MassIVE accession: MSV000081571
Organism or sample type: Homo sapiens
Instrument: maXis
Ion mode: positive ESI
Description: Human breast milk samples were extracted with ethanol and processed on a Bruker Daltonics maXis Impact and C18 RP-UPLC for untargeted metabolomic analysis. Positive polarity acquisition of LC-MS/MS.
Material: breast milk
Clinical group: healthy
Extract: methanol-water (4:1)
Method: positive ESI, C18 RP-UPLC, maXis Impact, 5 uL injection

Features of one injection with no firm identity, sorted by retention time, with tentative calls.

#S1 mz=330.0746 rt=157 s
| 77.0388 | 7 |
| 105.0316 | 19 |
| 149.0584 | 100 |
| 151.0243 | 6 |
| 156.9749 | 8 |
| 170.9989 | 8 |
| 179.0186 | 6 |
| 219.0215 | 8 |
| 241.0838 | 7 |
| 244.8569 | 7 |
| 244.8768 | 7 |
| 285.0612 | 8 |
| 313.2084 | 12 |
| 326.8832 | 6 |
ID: Fragments with one fitting formula: 77.0388 C6H5+.

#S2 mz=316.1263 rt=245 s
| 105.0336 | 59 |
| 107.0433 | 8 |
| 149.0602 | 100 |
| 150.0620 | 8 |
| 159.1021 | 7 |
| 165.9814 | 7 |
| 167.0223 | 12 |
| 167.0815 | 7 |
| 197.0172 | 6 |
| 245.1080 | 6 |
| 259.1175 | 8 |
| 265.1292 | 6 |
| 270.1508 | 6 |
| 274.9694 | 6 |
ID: [M+H]+ of C18H18O5; best candidate, uncertain: Diethylene glycol dibenzoate, O=C(OCCOCCOC(=O)c1ccccc1)c1ccccc1. The selected precursor is its M+1 isotope peak. Estimated probability 0.52.

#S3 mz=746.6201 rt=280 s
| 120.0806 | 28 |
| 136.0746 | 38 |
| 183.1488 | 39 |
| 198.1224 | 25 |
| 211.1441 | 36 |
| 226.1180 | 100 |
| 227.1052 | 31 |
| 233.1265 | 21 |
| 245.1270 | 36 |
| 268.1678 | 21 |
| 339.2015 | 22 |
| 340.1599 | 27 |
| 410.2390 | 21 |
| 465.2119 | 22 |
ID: Fragments with one fitting formula: 120.0806 C8H10N+. Often a marker: 120.0806 (phenylalanine immonium); isomers are possible.
